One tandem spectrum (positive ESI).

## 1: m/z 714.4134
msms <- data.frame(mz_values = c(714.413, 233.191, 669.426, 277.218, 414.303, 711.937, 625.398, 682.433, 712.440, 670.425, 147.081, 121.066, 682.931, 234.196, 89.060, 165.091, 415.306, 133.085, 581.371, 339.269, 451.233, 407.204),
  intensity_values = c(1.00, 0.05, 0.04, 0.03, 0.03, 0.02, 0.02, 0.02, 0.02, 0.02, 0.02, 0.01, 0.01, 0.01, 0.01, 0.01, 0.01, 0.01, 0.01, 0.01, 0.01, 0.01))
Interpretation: Losses from the precursor: CO2 to 670.425. Fragments with one fitting formula: 89.060 C4H9O2+. Often a marker: 89.060 (polyethylene glycol unit); isomers are possible. RT = 532 s

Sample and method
Organism or sample type: Homo sapiens
Mass spectrometer: maXis
Preparation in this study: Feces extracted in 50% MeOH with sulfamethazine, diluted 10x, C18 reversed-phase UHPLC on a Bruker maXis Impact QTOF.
Sample: extract: 50% methanol; treatment: with buffer; method: C18 RP-UHPLC, Bruker maXis Impact; clinical group: HIV infection with opioid and methamphetamine addiction; material: feces
Title: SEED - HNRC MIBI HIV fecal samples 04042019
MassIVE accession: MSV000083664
